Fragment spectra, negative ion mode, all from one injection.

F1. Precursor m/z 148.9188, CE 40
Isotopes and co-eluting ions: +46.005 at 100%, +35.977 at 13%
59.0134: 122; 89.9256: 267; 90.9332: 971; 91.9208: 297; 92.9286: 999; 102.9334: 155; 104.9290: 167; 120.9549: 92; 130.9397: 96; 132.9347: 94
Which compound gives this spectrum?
Likely inorganic or metal-containing ion. Estimated probability 0.80. It comes off at 723 s.

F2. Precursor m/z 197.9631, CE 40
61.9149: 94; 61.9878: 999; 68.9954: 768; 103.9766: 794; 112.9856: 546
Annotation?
Likely salt cluster ion: C2NO5F3Na-. Estimated probability 0.97. It comes off at 725 s.

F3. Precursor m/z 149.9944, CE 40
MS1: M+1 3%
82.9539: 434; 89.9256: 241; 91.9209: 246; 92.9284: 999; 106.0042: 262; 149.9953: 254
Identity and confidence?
Likely inorganic or metal-containing ion. Estimated probability 0.80. It comes off at 725 s.

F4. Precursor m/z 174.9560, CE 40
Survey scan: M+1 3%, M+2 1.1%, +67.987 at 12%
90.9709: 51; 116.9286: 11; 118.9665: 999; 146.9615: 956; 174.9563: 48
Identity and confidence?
Likely calcium adduct ion: CaC3H3O6-. Estimated probability 0.89. It comes off at 727 s.

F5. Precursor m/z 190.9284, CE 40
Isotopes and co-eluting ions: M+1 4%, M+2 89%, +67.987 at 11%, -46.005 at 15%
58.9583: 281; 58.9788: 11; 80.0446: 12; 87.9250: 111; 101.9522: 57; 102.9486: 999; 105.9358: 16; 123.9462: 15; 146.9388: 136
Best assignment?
Likely inorganic or metal-containing ion. Estimated probability 0.80. It comes off at 727 s.

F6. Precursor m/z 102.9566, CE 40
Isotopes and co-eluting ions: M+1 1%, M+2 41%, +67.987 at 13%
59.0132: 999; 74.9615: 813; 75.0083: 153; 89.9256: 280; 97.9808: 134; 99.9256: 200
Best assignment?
Likely inorganic or metal-containing ion. Estimated probability 0.80. It comes off at 727 s.

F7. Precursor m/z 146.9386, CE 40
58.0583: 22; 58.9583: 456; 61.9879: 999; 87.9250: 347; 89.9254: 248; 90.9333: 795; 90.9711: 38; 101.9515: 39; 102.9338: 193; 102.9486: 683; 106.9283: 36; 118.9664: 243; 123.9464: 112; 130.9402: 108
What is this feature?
Likely inorganic or metal-containing ion. Estimated probability 0.80. The spectrum may be mixed. It comes off at 727 s.

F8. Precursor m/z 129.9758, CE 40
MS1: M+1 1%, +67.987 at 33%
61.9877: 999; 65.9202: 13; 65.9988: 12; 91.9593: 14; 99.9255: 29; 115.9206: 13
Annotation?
Likely inorganic or metal-containing ion. Estimated probability 0.80. It comes off at 728 s.

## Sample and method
Organism: Canis lupus familiaris
MS platform: Thermo Q Exactive Orbitrap
This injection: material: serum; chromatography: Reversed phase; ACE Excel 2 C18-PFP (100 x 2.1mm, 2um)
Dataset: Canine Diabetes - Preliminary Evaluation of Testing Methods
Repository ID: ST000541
